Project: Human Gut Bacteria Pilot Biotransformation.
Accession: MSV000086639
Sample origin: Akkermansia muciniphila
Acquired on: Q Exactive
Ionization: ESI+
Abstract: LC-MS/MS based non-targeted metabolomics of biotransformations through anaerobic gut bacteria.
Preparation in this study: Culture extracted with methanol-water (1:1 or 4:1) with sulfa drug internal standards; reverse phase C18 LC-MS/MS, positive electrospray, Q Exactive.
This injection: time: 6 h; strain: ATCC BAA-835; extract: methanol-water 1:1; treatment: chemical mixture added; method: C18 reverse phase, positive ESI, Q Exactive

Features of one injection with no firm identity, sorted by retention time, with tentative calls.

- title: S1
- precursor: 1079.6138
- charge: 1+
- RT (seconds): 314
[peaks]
70.066,100 C4H8N+
74.061,4 C3H8NO+
86.097,76 C5H12N+
98.061,21 C5H8NO+
101.072,5 C4H9N2O+
126.056,21 C6H8NO2+
126.092,15 C7H12NO+
141.102,5 C7H13N2O+
155.118,8 C8H15N2O+
167.118,12 C9H15N2O+
183.114,8 C9H15N2O2+
183.150,27 C10H19N2O+
195.113,17 C10H15N2O2+
200.140,64 C9H18N3O2+
211.145,16 C11H19N2O2+
212.104,5 C9H14N3O3+
215.140,34 C10H19N2O3+
228.135,18 C10H18N3O3+
230.114,10
280.202,8
294.183,7 C15H24N3O3+
308.198,27
312.193,5
316.188,4
325.188,7
391.236,6
409.246,8
Tentatively CCC(C)C(NC(=O)C(N)CC(N)=O)C(=O)N1CCCC1C(=O)N1CCCC1C(=O)NC(CC(C)C)C(=O)NC(C(=O)NC(CCC(N)=O)C(=O)NC(C(=O)N1CCCC1C(=O)NC(C(=O)O)C(C)C)C(C)O)C(C)O or a related isomer (C49H82N12O15, [M+H]+).
Chance of each structure for C49H82N12O15 [M+H]+: CCC(C)C(NC(=O)C(N)CC(N)=O)C(=O)N1CCCC1C(=O)N1CCCC1C(=O)NC(CC(C)C)C(=O)NC(C(=O)NC(CCC(N)=O)C(=O)NC(C(=O)N1CCCC1C(=O)NC(C(=O)O)C(C)C)C(C)O)C(C)O (25%); something else (75%)

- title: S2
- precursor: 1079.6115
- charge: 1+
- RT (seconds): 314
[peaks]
70.066,100 C4H8N+
74.061,4 C3H8NO+
86.097,80 C5H12N+
98.061,25 C5H8NO+
101.072,4 C4H9N2O+
119.082,4 C4H11N2O2+
126.056,22 C6H8NO2+
126.092,16 C7H12NO+
141.103,5 C7H13N2O+
155.118,8 C8H15N2O+
167.118,12 C9H15N2O+
183.114,8 C9H15N2O2+
183.150,28 C10H19N2O+
195.113,17 C10H15N2O2+
200.140,64 C9H18N3O2+
211.145,19 C11H19N2O2+
212.104,5 C9H14N3O3+
215.140,39 C10H19N2O3+
228.135,16 C10H18N3O3+
230.114,10
280.203,7 C15H26N3O2+
294.182,9 C15H24N3O3+
308.197,30
312.193,5
325.188,7
391.236,6
409.247,7
Tentatively CCC(C)C(NC(=O)C(N)CC(N)=O)C(=O)N1CCCC1C(=O)N1CCCC1C(=O)NC(CC(C)C)C(=O)NC(C(=O)NC(CCC(N)=O)C(=O)NC(C(=O)N1CCCC1C(=O)NC(C(=O)O)C(C)C)C(C)O)C(C)O or a related isomer (C49H82N12O15, [M+H]+).
Chance of each structure for C49H82N12O15 [M+H]+: CCC(C)C(NC(=O)C(N)CC(N)=O)C(=O)N1CCCC1C(=O)N1CCCC1C(=O)NC(CC(C)C)C(=O)NC(C(=O)NC(CCC(N)=O)C(=O)NC(C(=O)N1CCCC1C(=O)NC(C(=O)O)C(C)C)C(C)O)C(C)O (25%); something else (75%)

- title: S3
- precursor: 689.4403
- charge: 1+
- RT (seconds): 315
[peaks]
70.066,55 C4H8N+
86.097,7 C5H12N+
110.072,58 C5H8N3+
138.067,5 C6H8N3O+
178.134,15 C10H16N3+
183.150,16 C10H19N2O+
206.129,4 C11H16N3O+
211.145,8 C11H19N2O2+
223.156,42
229.155,100 C11H21N2O3+
251.151,41
439.294,5
Tentatively CC(C)CC(NC(=O)C1CCCN1C(=O)C(CC(C)C)NC(=O)C1CCCN1C(=O)C(CC(C)C)NC(=O)C(N)Cc1cnc[nH]1)C(=O)O or a related isomer (C34H56N8O7, [M+H]+). A better scan would help confirm this.
Chance of each structure for C34H56N8O7 [M+H]+: CC(C)CC(NC(=O)C1CCCN1C(=O)C(CC(C)C)NC(=O)C1CCCN1C(=O)C(CC(C)C)NC(=O)C(N)Cc1cnc[nH]1)C(=O)O (28%); CC(C)CC(N)C(=O)NC(Cc1cnc[nH]1)C(=O)NC(CC(C)C)C(=O)N1CCCC1C(=O)NC(CC(C)C)C(=O)N1CCCC1C(=O)O (3%); something else (69%)

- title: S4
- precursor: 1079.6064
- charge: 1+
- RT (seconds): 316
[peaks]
70.066,100 C4H8N+
86.097,76 C5H12N+
98.061,24 C5H8NO+
101.072,4 C4H9N2O+
126.056,18 C6H8NO2+
126.092,14 C7H12NO+
141.103,6 C7H13N2O+
155.118,9 C8H15N2O+
167.118,11 C9H15N2O+
183.114,8 C9H15N2O2+
183.150,26 C10H19N2O+
195.114,15 C10H15N2O2+
200.140,64 C9H18N3O2+
211.145,17 C11H19N2O2+
212.103,5 C9H14N3O3+
215.140,34 C10H19N2O3+
228.135,17 C10H18N3O3+
230.114,11
280.202,7
294.182,8 C15H24N3O3+
308.197,27
312.194,5
325.188,9
391.236,7
409.247,7
Tentatively CCC(C)C(NC(=O)C(N)CC(N)=O)C(=O)N1CCCC1C(=O)N1CCCC1C(=O)NC(CC(C)C)C(=O)NC(C(=O)NC(CCC(N)=O)C(=O)NC(C(=O)N1CCCC1C(=O)NC(C(=O)O)C(C)C)C(C)O)C(C)O or a related isomer (C49H82N12O15, [M+H]+).
Chance of each structure for C49H82N12O15 [M+H]+: CCC(C)C(NC(=O)C(N)CC(N)=O)C(=O)N1CCCC1C(=O)N1CCCC1C(=O)NC(CC(C)C)C(=O)NC(C(=O)NC(CCC(N)=O)C(=O)NC(C(=O)N1CCCC1C(=O)NC(C(=O)O)C(C)C)C(C)O)C(C)O (25%); something else (75%)

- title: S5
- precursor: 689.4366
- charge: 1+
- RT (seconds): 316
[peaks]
70.066,57 C4H8N+
86.097,7 C5H12N+
110.072,61 C5H8N3+
138.067,5 C6H8N3O+
178.134,16 C10H16N3+
183.150,16 C10H19N2O+
206.129,4 C11H16N3O+
211.145,8 C11H19N2O2+
223.156,43
229.155,100 C11H21N2O3+
251.151,42
439.294,4
Tentatively CC(C)CC(NC(=O)C1CCCN1C(=O)C(CC(C)C)NC(=O)C1CCCN1C(=O)C(CC(C)C)NC(=O)C(N)Cc1cnc[nH]1)C(=O)O or a related isomer (C34H56N8O7, [M+H]+).
Chance of each structure for C34H56N8O7 [M+H]+: CC(C)CC(NC(=O)C1CCCN1C(=O)C(CC(C)C)NC(=O)C1CCCN1C(=O)C(CC(C)C)NC(=O)C(N)Cc1cnc[nH]1)C(=O)O (31%); CC(C)CC(N)C(=O)NC(Cc1cnc[nH]1)C(=O)NC(CC(C)C)C(=O)N1CCCC1C(=O)NC(CC(C)C)C(=O)N1CCCC1C(=O)O (4%); something else (65%)

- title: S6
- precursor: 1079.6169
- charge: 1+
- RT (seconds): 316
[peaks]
70.066,100 C4H8N+
86.097,70 C5H12N+
98.061,23 C5H8NO+
101.072,5 C4H9N2O+
126.056,18 C6H8NO2+
126.092,14 C7H12NO+
141.103,5 C7H13N2O+
155.118,9 C8H15N2O+
167.118,13 C9H15N2O+
183.114,7 C9H15N2O2+
183.150,27 C10H19N2O+
195.113,16 C10H15N2O2+
200.140,53 C9H18N3O2+
211.145,15 C11H19N2O2+
212.104,6 C9H14N3O3+
215.140,34 C10H19N2O3+
228.135,15 C10H18N3O3+
230.114,10 C9H16N3O4+
280.202,7
294.182,9 C15H24N3O3+
308.198,27
312.192,5
325.189,7
391.236,6
409.247,5
Tentatively CCC(C)C(NC(=O)C(N)CC(N)=O)C(=O)N1CCCC1C(=O)N1CCCC1C(=O)NC(CC(C)C)C(=O)NC(C(=O)NC(CCC(N)=O)C(=O)NC(C(=O)N1CCCC1C(=O)NC(C(=O)O)C(C)C)C(C)O)C(C)O or a related isomer (C49H82N12O15, [M+H]+).
Chance of each structure for C49H82N12O15 [M+H]+: CCC(C)C(NC(=O)C(N)CC(N)=O)C(=O)N1CCCC1C(=O)N1CCCC1C(=O)NC(CC(C)C)C(=O)NC(C(=O)NC(CCC(N)=O)C(=O)NC(C(=O)N1CCCC1C(=O)NC(C(=O)O)C(C)C)C(C)O)C(C)O (25%); something else (75%)

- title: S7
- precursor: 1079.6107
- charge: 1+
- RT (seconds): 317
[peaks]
70.066,100 C4H8N+
74.061,4 C3H8NO+
86.097,76 C5H12N+
98.061,20 C5H8NO+
101.072,5 C4H9N2O+
126.055,20 C6H8NO2+
126.092,12 C7H12NO+
141.103,5 C7H13N2O+
155.118,9 C8H15N2O+
167.118,10 C9H15N2O+
171.113,4 C8H15N2O2+
183.114,7 C9H15N2O2+
183.150,27 C10H19N2O+
195.113,14 C10H15N2O2+
199.108,4 C9H15N2O3+
200.140,60 C9H18N3O2+
211.145,17 C11H19N2O2+
212.104,6 C9H14N3O3+
215.140,33 C10H19N2O3+
228.135,14 C10H18N3O3+
230.114,11
280.202,7
294.182,8
308.197,30
325.188,9
391.235,8
409.246,7
Tentatively CCC(C)C(NC(=O)C(N)CC(N)=O)C(=O)N1CCCC1C(=O)N1CCCC1C(=O)NC(CC(C)C)C(=O)NC(C(=O)NC(CCC(N)=O)C(=O)NC(C(=O)N1CCCC1C(=O)NC(C(=O)O)C(C)C)C(C)O)C(C)O or a related isomer (C49H82N12O15, [M+H]+).
Chance of each structure for C49H82N12O15 [M+H]+: CCC(C)C(NC(=O)C(N)CC(N)=O)C(=O)N1CCCC1C(=O)N1CCCC1C(=O)NC(CC(C)C)C(=O)NC(C(=O)NC(CCC(N)=O)C(=O)NC(C(=O)N1CCCC1C(=O)NC(C(=O)O)C(C)C)C(C)O)C(C)O (25%); something else (75%)

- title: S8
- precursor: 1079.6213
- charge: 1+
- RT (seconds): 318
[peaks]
70.066,100 C4H8N+
74.061,4 C3H8NO+
84.045,4 C4H6NO+
86.097,70 C5H12N+
98.061,21 C5H8NO+
101.072,4 C4H9N2O+
126.055,18 C6H8NO2+
126.092,13 C7H12NO+
155.118,9 C8H15N2O+
167.118,12 C9H15N2O+
183.114,7 C9H15N2O2+
183.150,25 C10H19N2O+
195.113,16 C10H15N2O2+
200.140,55 C9H18N3O2+
211.145,19 C11H19N2O2+
212.104,7 C9H14N3O3+
215.140,35 C10H19N2O3+
228.135,16 C10H18N3O3+
230.114,10
280.202,7
294.182,8 C15H24N3O3+
308.197,26
312.193,4
325.187,8
391.234,8
409.246,7
Tentatively CCC(C)C(NC(=O)C(N)CC(N)=O)C(=O)N1CCCC1C(=O)N1CCCC1C(=O)NC(CC(C)C)C(=O)NC(C(=O)NC(CCC(N)=O)C(=O)NC(C(=O)N1CCCC1C(=O)NC(C(=O)O)C(C)C)C(C)O)C(C)O or a related isomer (C49H82N12O15, [M+H]+).
Chance of each structure for C49H82N12O15 [M+H]+: CCC(C)C(NC(=O)C(N)CC(N)=O)C(=O)N1CCCC1C(=O)N1CCCC1C(=O)NC(CC(C)C)C(=O)NC(C(=O)NC(CCC(N)=O)C(=O)NC(C(=O)N1CCCC1C(=O)NC(C(=O)O)C(C)C)C(C)O)C(C)O (25%); something else (75%)

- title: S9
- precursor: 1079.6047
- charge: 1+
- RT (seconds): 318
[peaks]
70.066,100 C4H8N+
74.061,4 C3H8NO+
84.045,4 C4H6NO+
86.097,71 C5H12N+
98.061,23 C5H8NO+
101.072,5 C4H9N2O+
126.056,18 C6H8NO2+
126.092,15 C7H12NO+
141.103,5 C7H13N2O+
155.118,8 C8H15N2O+
167.118,12 C9H15N2O+
183.114,6 C9H15N2O2+
183.150,28 C10H19N2O+
195.113,14 C10H15N2O2+
200.140,60 C9H18N3O2+
211.145,17 C11H19N2O2+
212.103,5 C9H14N3O3+
215.140,36 C10H19N2O3+
228.135,16 C10H18N3O3+
230.114,10
280.202,5
294.182,8 C15H24N3O3+
308.198,24
325.189,7
391.235,6
409.246,6
Tentatively CCC(C)C(NC(=O)C(N)CC(N)=O)C(=O)N1CCCC1C(=O)N1CCCC1C(=O)NC(CC(C)C)C(=O)NC(C(=O)NC(CCC(N)=O)C(=O)NC(C(=O)N1CCCC1C(=O)NC(C(=O)O)C(C)C)C(C)O)C(C)O or a related isomer (C49H82N12O15, [M+H]+).
Chance of each structure for C49H82N12O15 [M+H]+: CCC(C)C(NC(=O)C(N)CC(N)=O)C(=O)N1CCCC1C(=O)N1CCCC1C(=O)NC(CC(C)C)C(=O)NC(C(=O)NC(CCC(N)=O)C(=O)NC(C(=O)N1CCCC1C(=O)NC(C(=O)O)C(C)C)C(C)O)C(C)O (25%); something else (75%)

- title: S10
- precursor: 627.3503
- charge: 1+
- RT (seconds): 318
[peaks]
70.066,100 C4H8N+
86.097,4 C5H12N+
120.081,7 C8H10N+
127.087,21 C6H11N2O+
155.082,32 C7H11N2O2+
183.150,8 C10H19N2O+
217.134,22 C13H17N2O+
229.155,89 C11H21N2O3+
245.129,9 C14H17N2O2+
286.177,18 C13H24N3O4+
383.230,38 C18H31N4O5+
Likely Isoleucine, L-prolyl-phenylalanyl-prolylglycyl-prolyl-, CCC(C)C(NC(=O)C1CCCN1C(=O)CNC(=O)C1CCCN1C(=O)C(Cc1ccccc1)NC(=O)C1CCCN1)C(=O)O or a close isomer (C32H46N6O7, [M+H]+).
Chance of each structure for C32H46N6O7 [M+H]+: Isoleucine, L-prolyl-phenylalanyl-prolylglycyl-prolyl-, CCC(C)C(NC(=O)C1CCCN1C(=O)CNC(=O)C1CCCN1C(=O)C(Cc1ccccc1)NC(=O)C1CCCN1)C(=O)O (74%); something else (26%)

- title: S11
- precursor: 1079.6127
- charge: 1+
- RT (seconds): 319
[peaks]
70.066,100 C4H8N+
86.097,71 C5H12N+
98.061,19 C5H8NO+
101.072,4 C4H9N2O+
126.055,20 C6H8NO2+
126.092,15 C7H12NO+
141.103,5 C7H13N2O+
155.119,7 C8H15N2O+
167.119,13 C9H15N2O+
183.113,7 C9H15N2O2+
183.150,26 C10H19N2O+
195.113,17 C10H15N2O2+
199.108,5 C9H15N2O3+
200.140,54 C9H18N3O2+
211.145,14 C11H19N2O2+
212.103,6 C9H14N3O3+
215.140,34 C10H19N2O3+
228.135,15 C10H18N3O3+
230.114,10
280.203,5 C15H26N3O2+
294.181,9
308.198,28 C16H26N3O3+
325.188,6
391.235,7
409.245,6
Tentatively CCC(C)C(NC(=O)C(N)CC(N)=O)C(=O)N1CCCC1C(=O)N1CCCC1C(=O)NC(CC(C)C)C(=O)NC(C(=O)NC(CCC(N)=O)C(=O)NC(C(=O)N1CCCC1C(=O)NC(C(=O)O)C(C)C)C(C)O)C(C)O or a related isomer (C49H82N12O15, [M+H]+).
Chance of each structure for C49H82N12O15 [M+H]+: CCC(C)C(NC(=O)C(N)CC(N)=O)C(=O)N1CCCC1C(=O)N1CCCC1C(=O)NC(CC(C)C)C(=O)NC(C(=O)NC(CCC(N)=O)C(=O)NC(C(=O)N1CCCC1C(=O)NC(C(=O)O)C(C)C)C(C)O)C(C)O (25%); something else (75%)

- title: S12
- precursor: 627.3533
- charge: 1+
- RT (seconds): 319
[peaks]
70.066,100 C4H8N+
86.097,5 C5H12N+
120.081,7 C8H10N+
127.087,21 C6H11N2O+
155.082,36 C7H11N2O2+
183.150,8 C10H19N2O+
217.134,23 C13H17N2O+
229.155,94 C11H21N2O3+
245.129,11 C14H17N2O2+
270.145,4 C12H20N3O4+
286.177,20 C13H24N3O4+
383.230,41 C18H31N4O5+
Likely Isoleucine, L-prolyl-phenylalanyl-prolylglycyl-prolyl-, CCC(C)C(NC(=O)C1CCCN1C(=O)CNC(=O)C1CCCN1C(=O)C(Cc1ccccc1)NC(=O)C1CCCN1)C(=O)O or a close isomer (C32H46N6O7, [M+H]+).
Chance of each structure for C32H46N6O7 [M+H]+: Isoleucine, L-prolyl-phenylalanyl-prolylglycyl-prolyl-, CCC(C)C(NC(=O)C1CCCN1C(=O)CNC(=O)C1CCCN1C(=O)C(Cc1ccccc1)NC(=O)C1CCCN1)C(=O)O (74%); something else (26%)

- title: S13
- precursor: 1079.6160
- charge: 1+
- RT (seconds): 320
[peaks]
70.066,100 C4H8N+
84.045,5 C4H6NO+
86.097,69 C5H12N+
98.061,21 C5H8NO+
126.055,19 C6H8NO2+
126.092,15 C7H12NO+
141.103,5 C7H13N2O+
155.118,9 C8H15N2O+
167.118,11 C9H15N2O+
183.114,8 C9H15N2O2+
183.150,23 C10H19N2O+
195.114,12 C10H15N2O2+
200.140,51 C9H18N3O2+
211.145,18 C11H19N2O2+
212.104,4 C9H14N3O3+
215.140,36 C10H19N2O3+
228.135,13 C10H18N3O3+
230.114,10
280.204,5 C15H26N3O2+
294.182,7 C15H24N3O3+
308.197,27
312.195,5
325.187,5
391.236,6
409.248,5
Tentatively CCC(C)C(NC(=O)C(N)CC(N)=O)C(=O)N1CCCC1C(=O)N1CCCC1C(=O)NC(CC(C)C)C(=O)NC(C(=O)NC(CCC(N)=O)C(=O)NC(C(=O)N1CCCC1C(=O)NC(C(=O)O)C(C)C)C(C)O)C(C)O or a related isomer (C49H82N12O15, [M+H]+).
Chance of each structure for C49H82N12O15 [M+H]+: CCC(C)C(NC(=O)C(N)CC(N)=O)C(=O)N1CCCC1C(=O)N1CCCC1C(=O)NC(CC(C)C)C(=O)NC(C(=O)NC(CCC(N)=O)C(=O)NC(C(=O)N1CCCC1C(=O)NC(C(=O)O)C(C)C)C(C)O)C(C)O (25%); something else (75%)

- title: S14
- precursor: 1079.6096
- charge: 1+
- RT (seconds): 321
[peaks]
70.066,100 C4H8N+
86.097,65 C5H12N+
98.061,17 C5H8NO+
126.056,20 C6H8NO2+
126.092,16 C7H12NO+
155.119,8 C8H15N2O+
167.118,11 C9H15N2O+
183.114,8 C9H15N2O2+
183.150,26 C10H19N2O+
195.113,13 C10H15N2O2+
200.140,49 C9H18N3O2+
211.145,12 C11H19N2O2+
212.104,5 C9H14N3O3+
215.140,33 C10H19N2O3+
226.120,6 C10H16N3O3+
228.135,13 C10H18N3O3+
230.115,11
294.184,7 C15H24N3O3+
308.198,25 C16H26N3O3+
325.188,9
391.236,5
409.248,4
427.255,5
Tentatively CCC(C)C(NC(=O)C(N)CC(N)=O)C(=O)N1CCCC1C(=O)N1CCCC1C(=O)NC(CC(C)C)C(=O)NC(C(=O)NC(CCC(N)=O)C(=O)NC(C(=O)N1CCCC1C(=O)NC(C(=O)O)C(C)C)C(C)O)C(C)O or a related isomer (C49H82N12O15, [M+H]+).
Chance of each structure for C49H82N12O15 [M+H]+: CCC(C)C(NC(=O)C(N)CC(N)=O)C(=O)N1CCCC1C(=O)N1CCCC1C(=O)NC(CC(C)C)C(=O)NC(C(=O)NC(CCC(N)=O)C(=O)NC(C(=O)N1CCCC1C(=O)NC(C(=O)O)C(C)C)C(C)O)C(C)O (25%); something else (75%)

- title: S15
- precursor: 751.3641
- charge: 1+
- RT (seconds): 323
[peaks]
70.066,100 C4H8N+
72.082,26 C4H10N+
120.081,10 C8H10N+
136.076,27 C8H10NO+
166.087,15 C9H12NO2+
169.134,30 C9H17N2O+
181.098,7 C9H13N2O2+
197.129,17 C10H17N2O2+
209.093,6 C10H13N2O3+
233.129,20 C13H17N2O2+
261.124,16 C14H17N2O3+
263.140,29 C14H19N2O3+
326.172,10 C15H24N3O5+
Tentatively CC(C)C(NC(=O)C1CCCN1C(=O)C(N)Cc1ccc(O)cc1)C(=O)NC(CCC(=O)O)C(=O)N1CCCC1C(=O)NC(Cc1ccccc1)C(=O)O or a related isomer (C38H50N6O10, [M+H]+).
Chance of each structure for C38H50N6O10 [M+H]+: CC(C)C(NC(=O)C1CCCN1C(=O)C(N)Cc1ccc(O)cc1)C(=O)NC(CCC(=O)O)C(=O)N1CCCC1C(=O)NC(Cc1ccccc1)C(=O)O (63%); something else (37%)

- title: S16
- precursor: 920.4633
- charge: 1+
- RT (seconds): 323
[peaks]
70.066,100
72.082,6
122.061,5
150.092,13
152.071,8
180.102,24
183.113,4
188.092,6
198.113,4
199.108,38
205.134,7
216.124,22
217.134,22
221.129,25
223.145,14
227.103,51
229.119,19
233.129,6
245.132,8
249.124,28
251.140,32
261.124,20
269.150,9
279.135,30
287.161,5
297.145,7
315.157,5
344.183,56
Low-mass fragments fit 72.082 C4H10N+, 70.066 C4H8N+. Often a marker: 70.066 (proline immonium); isomers are possible. No formula scored well. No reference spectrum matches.

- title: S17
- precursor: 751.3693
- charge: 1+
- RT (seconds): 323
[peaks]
70.066,100 C4H8N+
72.082,25 C4H10N+
120.081,10 C8H10N+
136.076,28 C8H10NO+
166.087,16 C9H12NO2+
169.134,31 C9H17N2O+
181.098,7 C9H13N2O2+
197.129,17 C10H17N2O2+
209.093,6 C10H13N2O3+
233.129,20 C13H17N2O2+
261.124,17 C14H17N2O3+
263.140,27 C14H19N2O3+
326.172,10 C15H24N3O5+
489.235,4
Tentatively CC(C)C(NC(=O)C1CCCN1C(=O)C(N)Cc1ccc(O)cc1)C(=O)NC(CCC(=O)O)C(=O)N1CCCC1C(=O)NC(Cc1ccccc1)C(=O)O or a related isomer (C38H50N6O10, [M+H]+).
Chance of each structure for C38H50N6O10 [M+H]+: CC(C)C(NC(=O)C1CCCN1C(=O)C(N)Cc1ccc(O)cc1)C(=O)NC(CCC(=O)O)C(=O)N1CCCC1C(=O)NC(Cc1ccccc1)C(=O)O (63%); something else (37%)

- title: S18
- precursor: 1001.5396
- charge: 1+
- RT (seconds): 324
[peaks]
70.066,70 C4H8N+
72.082,35 C4H10N+
84.045,9 C4H6NO+
86.097,15 C5H12N+
101.072,7 C4H9N2O+
127.087,8 C6H11N2O+
136.076,100 C8H10NO+
147.044,5 C9H7O2+
155.082,8 C7H11N2O2+
169.134,68 C9H17N2O+
181.098,32 C9H13N2O2+
197.129,45 C10H17N2O2+
199.109,4 C9H15N2O3+
209.093,5 C10H13N2O3+
215.140,35 C10H19N2O3+
258.110,7
272.161,7
275.103,11
280.165,5
292.130,23
310.213,9
Likely CC(C)CC(NC(=O)C(NC(=O)C1CCCN1C(=O)C(CCC(=O)O)NC(=O)C(CCC(N)=O)NC(=O)C(N)Cc1ccc(O)cc1)C(C)C)C(=O)NCC(=O)N1CCCC1C(=O)NC(C(=O)O)C(C)C or a close isomer (C47H72N10O14, [M+H]+). Class: Carboxylic acids and derivatives.
Chance of each structure for C47H72N10O14 [M+H]+: CC(C)CC(NC(=O)C(NC(=O)C1CCCN1C(=O)C(CCC(=O)O)NC(=O)C(CCC(N)=O)NC(=O)C(N)Cc1ccc(O)cc1)C(C)C)C(=O)NCC(=O)N1CCCC1C(=O)NC(C(=O)O)C(C)C (74%); something else (26%)

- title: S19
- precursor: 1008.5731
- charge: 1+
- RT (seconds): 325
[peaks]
70.066,100 C4H8N+
72.082,10 C4H10N+
84.045,21 C4H6NO+
86.097,15 C5H12N+
101.072,39 C4H9N2O+
102.056,5 C4H8NO2+
115.087,23 C5H11N2O+
169.134,16 C9H17N2O+
197.129,19 C10H17N2O2+
198.124,13 C9H16N3O2+
214.156,7 C10H20N3O2+
215.139,5 C10H19N2O3+
225.124,4 C11H17N2O3+
226.119,71 C10H16N3O3+
230.114,26
242.151,5 C11H20N3O3+
243.133,10
307.177,5
325.188,8
339.204,18
468.246,5
Tentative composition C46H78N11O14+.
